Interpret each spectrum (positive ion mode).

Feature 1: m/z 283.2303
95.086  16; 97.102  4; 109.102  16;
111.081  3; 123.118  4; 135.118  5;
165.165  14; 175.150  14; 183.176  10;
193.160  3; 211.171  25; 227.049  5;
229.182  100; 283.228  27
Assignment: Ion formula probably C17H31O3+. Elutes at 7.8 min.
Peak formulas, by exact mass: 283.228 C17H31O3+ precursor; 229.182 C13H25O3+ loss of C4H6; 211.171 C13H23O2+ loss of C4H8O; 183.176 C12H23O+ loss of C5H8O2; 165.165 C12H21+ loss of C5H10O3; 135.118 C10H15+ loss of C7H16O3; 123.118 C9H15+ loss of C8H16O3; 109.102 C8H13+ loss of C9H18O3; 95.086 C7H11+ loss of C10H20O3

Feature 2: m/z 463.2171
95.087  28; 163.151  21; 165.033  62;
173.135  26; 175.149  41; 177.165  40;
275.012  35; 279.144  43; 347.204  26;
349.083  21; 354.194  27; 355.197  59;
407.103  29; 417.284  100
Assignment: Fragments with one fitting formula: 173.135 C13H17+, 95.087 C7H11+. No formula scored well. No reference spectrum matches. Elutes at 13.5 min.

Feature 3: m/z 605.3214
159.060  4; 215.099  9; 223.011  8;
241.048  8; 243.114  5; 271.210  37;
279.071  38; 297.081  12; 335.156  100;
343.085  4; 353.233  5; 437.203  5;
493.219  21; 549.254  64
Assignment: Composition C33H51O6P2+; not identified further. A better scan would help confirm this. Elutes at 12.7 min.

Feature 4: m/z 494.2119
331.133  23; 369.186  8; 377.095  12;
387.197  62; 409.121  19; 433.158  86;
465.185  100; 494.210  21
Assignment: Ranked ion formulas (unconfirmed): C30H28N3O4+ (score 0.48, explains 98%). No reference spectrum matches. Elutes at 0.4 min.

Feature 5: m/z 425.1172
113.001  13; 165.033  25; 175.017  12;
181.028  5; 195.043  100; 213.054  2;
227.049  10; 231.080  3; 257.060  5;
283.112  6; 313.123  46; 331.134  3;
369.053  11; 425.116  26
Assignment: Mass differences fit C4H8 to 369.053. Ranked ion formulas (unconfirmed): C16H27O9P2+ (score 0.32, explains 100%). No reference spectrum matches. Elutes at 14.5 min.

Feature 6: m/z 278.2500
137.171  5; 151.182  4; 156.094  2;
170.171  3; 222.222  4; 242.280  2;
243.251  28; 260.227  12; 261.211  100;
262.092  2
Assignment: Ion formula probably C18H32NO+. Elutes at 3.2 min.

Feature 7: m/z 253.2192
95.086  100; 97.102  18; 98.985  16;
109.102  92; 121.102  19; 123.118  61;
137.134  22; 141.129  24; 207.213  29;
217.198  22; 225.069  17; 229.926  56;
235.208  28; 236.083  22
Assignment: Ion formula probably C16H29O2+. Elutes at 3.4 min.
Peak formulas, by exact mass: 235.208 C16H27O+ loss of H2O; 217.198 C16H25+ loss of 2 H2O; 207.213 C15H27+ loss of CH2O2; 141.129 C9H17O+ loss of C7H12O; 137.134 C10H17+ loss of C6H12O2; 123.118 C9H15+ loss of C7H14O2; 121.102 C9H13+ loss of C7H16O2; 109.102 C8H13+ loss of C8H16O2; 97.102 C7H13+ loss of C9H16O2; 95.086 C7H11+ loss of C9H18O2

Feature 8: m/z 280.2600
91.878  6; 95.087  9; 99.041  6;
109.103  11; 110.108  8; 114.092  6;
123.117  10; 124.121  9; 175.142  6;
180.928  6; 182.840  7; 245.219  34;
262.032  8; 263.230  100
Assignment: No formula scored well. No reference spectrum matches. Elutes at 10.0 min.

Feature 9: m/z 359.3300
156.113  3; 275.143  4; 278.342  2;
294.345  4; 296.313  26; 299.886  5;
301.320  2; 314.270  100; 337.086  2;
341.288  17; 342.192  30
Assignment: Ion formula probably C20H43N2O3+. Elutes at 3.0 min.

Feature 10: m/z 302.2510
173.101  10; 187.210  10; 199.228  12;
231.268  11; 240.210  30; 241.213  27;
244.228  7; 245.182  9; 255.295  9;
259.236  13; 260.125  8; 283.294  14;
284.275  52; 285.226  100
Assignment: Ion formula probably C20H32NO+. Elutes at 15.3 min.

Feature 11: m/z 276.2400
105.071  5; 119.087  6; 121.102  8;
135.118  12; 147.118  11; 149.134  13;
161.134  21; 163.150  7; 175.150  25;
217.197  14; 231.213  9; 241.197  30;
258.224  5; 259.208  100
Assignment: No formula scored well. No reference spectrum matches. Elutes at 8.9 min.

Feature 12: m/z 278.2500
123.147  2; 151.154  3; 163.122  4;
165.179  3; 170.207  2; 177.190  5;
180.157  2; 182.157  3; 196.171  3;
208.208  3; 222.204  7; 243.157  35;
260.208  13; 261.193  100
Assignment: Ion formula probably C18H32NO+. A better scan would help confirm this. Some main peaks are unassigned, so the spectrum may be mixed. Elutes at 13.6 min.

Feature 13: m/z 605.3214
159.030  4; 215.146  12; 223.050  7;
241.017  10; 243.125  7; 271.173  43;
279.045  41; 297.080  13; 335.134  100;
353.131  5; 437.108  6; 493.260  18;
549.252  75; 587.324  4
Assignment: Composition C33H51O6P2+; not identified further. A better scan would help confirm this. Elutes at 14.9 min.

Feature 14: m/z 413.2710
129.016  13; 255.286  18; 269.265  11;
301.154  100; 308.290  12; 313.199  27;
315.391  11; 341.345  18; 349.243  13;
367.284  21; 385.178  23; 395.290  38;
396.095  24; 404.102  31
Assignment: Ion formula probably C24H38NaO4+. A better scan would help confirm this. Elutes at 4.5 min.

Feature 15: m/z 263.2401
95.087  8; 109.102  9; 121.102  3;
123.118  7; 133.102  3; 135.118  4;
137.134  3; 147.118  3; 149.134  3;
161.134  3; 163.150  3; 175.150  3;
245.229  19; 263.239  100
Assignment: Likely the lipid FA 18:2 (C18H32O2, [M+H-H2O]+). Elutes at 3.6 min.
Peak formulas, by exact mass: 263.239 C18H31O+ precursor; 245.229 C18H29+ loss of H2O; 175.150 C13H19+ loss of C5H12O; 163.150 C12H19+ loss of C6H12O; 161.134 C12H17+ loss of C6H14O; 149.134 C11H17+ loss of C7H14O; 147.118 C11H15+ loss of C7H16O; 137.134 C10H17+ loss of C8H14O; 135.118 C10H15+ loss of C8H16O; 133.102 C10H13+ loss of C8H18O; 123.118 C9H15+ loss of C9H16O; 121.102 C9H13+ loss of C9H18O; 109.102 C8H13+ loss of C10H18O; 95.087 C7H11+ loss of C11H20O

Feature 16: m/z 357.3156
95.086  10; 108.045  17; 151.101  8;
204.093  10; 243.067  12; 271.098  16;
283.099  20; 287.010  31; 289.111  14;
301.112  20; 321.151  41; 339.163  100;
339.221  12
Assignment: Fragments with one fitting formula: 108.045 C6H6NO+, 95.086 C7H11+. No formula scored well. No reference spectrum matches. Elutes at 6.8 min.

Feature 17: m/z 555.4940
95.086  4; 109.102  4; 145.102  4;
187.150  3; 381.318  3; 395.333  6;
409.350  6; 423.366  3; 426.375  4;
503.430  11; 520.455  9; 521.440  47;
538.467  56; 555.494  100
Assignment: Mass differences fit NH3 to 538.467. Ranked ion formulas (unconfirmed): C36H63N2O2+ (score 0.88, explains 69%). If right, neutral C36H62N2O2, [M+H]+. If C36H63N2O2+: assigned ions: 538.467 C36H60NO2+, 520.455 C36H58NO+, 423.366 C30H47O+, 409.350 C29H45O+, 395.333 C28H43O+, 381.318 C27H41O+, 187.150 C14H19+, 145.102 C11H13+, 109.102 C8H13+, 95.086 C7H11+. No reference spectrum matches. Elutes at 12.0 min.

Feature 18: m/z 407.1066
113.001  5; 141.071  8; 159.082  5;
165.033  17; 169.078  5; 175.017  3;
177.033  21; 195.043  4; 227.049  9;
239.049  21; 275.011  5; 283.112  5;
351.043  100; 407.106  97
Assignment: Ion formula probably C16H25O8P2+. Elutes at 9.6 min.
Structure candidates for C16H24O8P2 [M+H]+, most likely first: COP1(=O)OCC2(CO1)COP(=O)(Oc1ccc(C(C)(C)C)cc1)OC2 (in silico) 0.14; not listed 0.86
Peak formulas, by exact mass: 407.106 C16H25O8P2+ precursor; 351.043 C12H17O8P2+ loss of C4H8; 283.112 C14H20O4P+ loss of C2H5O4P; 275.011 C6H13O8P2+ loss of C10H12; 239.049 C11H12O4P+ loss of C5H13O4P; 227.049 C10H12O4P+ loss of C6H13O4P; 195.043 C6H12O5P+; 177.033 C6H10O4P+; 165.033 C5H10O4P+; 159.082 C11H11O+; 141.071 C11H9+; 113.001 CH6O4P+

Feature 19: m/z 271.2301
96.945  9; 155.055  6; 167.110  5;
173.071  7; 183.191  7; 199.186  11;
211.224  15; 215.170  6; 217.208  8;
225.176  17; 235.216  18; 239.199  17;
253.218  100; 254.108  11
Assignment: Ranked ion formulas (unconfirmed): C16H31O3+ (score 0.41, explains 16%). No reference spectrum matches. Elutes at 3.4 min.

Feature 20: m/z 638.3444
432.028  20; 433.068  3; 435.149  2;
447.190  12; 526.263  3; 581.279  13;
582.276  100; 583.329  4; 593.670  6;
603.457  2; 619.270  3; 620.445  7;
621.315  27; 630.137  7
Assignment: Ion formula probably C33H54NO7P2+. This ion alone may not settle the call. Elutes at 15.2 min.

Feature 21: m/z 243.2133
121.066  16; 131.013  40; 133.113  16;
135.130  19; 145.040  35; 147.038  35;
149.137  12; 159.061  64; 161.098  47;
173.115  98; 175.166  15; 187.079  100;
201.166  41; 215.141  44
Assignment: Mass differences fit C3H6 to 201.166. No formula scored well. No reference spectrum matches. Elutes at 12.0 min.

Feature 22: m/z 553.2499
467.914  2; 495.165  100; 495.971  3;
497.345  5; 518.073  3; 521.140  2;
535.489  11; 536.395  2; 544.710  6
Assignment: Ion formula probably C32H33N4O5+. Elutes at 8.9 min.

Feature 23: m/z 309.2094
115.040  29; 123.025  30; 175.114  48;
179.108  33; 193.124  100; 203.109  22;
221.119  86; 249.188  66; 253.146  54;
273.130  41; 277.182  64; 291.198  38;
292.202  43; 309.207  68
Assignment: Mass differences fit H2O to 291.198, CH4O to 277.182, C4H8 to 253.146, C2H4O2 to 249.188. Ranked ion formulas (unconfirmed): C18H29O4+ (score 0.85, explains 74%). If C18H29O4+: peaks explained: 291.198 C18H27O3+, 277.182 C17H25O3+, 253.146 C14H21O4+, 249.188 C16H25O2+, 221.119 C13H17O3+, 193.124 C12H17O2+, 179.108 C11H15O2+, 175.114 C12H15O+, 115.040 C5H7O3+. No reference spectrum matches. Elutes at 11.2 min.

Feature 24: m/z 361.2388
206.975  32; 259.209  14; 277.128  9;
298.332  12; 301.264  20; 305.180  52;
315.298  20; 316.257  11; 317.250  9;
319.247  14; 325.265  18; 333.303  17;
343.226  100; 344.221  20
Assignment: Ion formula probably C20H34NaO4+. Elutes at 17.8 min.

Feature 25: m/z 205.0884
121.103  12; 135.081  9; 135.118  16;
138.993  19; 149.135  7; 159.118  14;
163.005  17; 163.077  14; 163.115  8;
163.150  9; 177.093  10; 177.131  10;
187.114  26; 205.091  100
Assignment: Ion formula probably C12H13O3+. The call may need more than this one scan. Elutes at 1.3 min.

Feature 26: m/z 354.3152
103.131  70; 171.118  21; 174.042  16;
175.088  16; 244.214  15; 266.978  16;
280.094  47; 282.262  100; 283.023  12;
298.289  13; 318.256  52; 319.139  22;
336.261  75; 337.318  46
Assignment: Fragments with one fitting formula: 171.118 C13H15+. No formula scored well. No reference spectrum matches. Elutes at 16.0 min.

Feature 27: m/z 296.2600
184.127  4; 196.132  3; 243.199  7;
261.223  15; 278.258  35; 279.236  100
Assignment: Composition C18H34NO2+; not identified further. A better scan would help confirm this. Elutes at 4.9 min.

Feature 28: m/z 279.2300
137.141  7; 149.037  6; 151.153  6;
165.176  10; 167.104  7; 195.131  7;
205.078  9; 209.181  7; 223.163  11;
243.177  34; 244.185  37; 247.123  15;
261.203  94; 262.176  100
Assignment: Ion formula probably C13H31N2O4+. A better scan would help confirm this. Some main peaks are unassigned, so the spectrum may be mixed. Elutes at 12.7 min.

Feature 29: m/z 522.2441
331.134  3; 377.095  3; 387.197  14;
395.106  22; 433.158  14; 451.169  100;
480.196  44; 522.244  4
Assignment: Mass differences fit C3H6 to 480.196. Ranked ion formulas (unconfirmed): C32H32N3O4+ (score 0.27, explains 100%). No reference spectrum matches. Elutes at 7.8 min.

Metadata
Organism: Mus musculus
Acquired on: LTQ Orbitrap Velos
Preparation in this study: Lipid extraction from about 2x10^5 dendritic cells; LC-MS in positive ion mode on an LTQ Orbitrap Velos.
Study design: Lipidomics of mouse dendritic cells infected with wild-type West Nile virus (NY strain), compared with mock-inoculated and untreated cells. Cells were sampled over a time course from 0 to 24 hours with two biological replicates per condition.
This injection: time: 12 h; material: dendritic cells; method: lipidomics, positive mode, LTQ Orbitrap Velos; treatment: mock inoculum
Dataset: Mouse dendritic cell lipidome response to wild-type West Nile virus (WNV-NY)
Tags: omics, proteomics, West Nile virus
Accession: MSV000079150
